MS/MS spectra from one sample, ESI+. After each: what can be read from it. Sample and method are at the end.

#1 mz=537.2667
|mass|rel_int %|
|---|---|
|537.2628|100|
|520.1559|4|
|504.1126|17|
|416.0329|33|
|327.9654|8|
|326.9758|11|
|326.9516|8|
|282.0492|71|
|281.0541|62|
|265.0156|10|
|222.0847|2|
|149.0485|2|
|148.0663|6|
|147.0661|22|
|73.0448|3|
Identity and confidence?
Likely siloxane background ion. Estimated probability 0.95. RT = 1234 s

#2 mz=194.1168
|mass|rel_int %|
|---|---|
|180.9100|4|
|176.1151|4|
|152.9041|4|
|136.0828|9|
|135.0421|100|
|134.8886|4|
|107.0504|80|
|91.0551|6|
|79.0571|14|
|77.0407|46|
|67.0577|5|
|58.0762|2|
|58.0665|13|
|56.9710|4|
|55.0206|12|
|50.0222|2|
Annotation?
Best ion formula, uncertain: C11H16NO2+. The call may need more than this one scan. Some main peaks are unassigned, so the spectrum may be mixed. RT = 1236 s

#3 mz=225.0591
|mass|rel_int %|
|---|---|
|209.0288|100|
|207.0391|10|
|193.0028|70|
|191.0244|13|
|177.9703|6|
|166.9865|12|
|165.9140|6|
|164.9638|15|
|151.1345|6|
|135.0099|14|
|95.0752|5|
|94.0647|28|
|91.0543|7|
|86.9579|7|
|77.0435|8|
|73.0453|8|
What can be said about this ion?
Fragments with one fitting formula: 91.0543 C7H7+. Formula: undetermined. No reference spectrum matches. RT = 1236 s

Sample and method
Source given for the study: vinegar
MS platform: Agilent 5977B,  TripleTOF5600
Material: commercial vinegar
Dataset: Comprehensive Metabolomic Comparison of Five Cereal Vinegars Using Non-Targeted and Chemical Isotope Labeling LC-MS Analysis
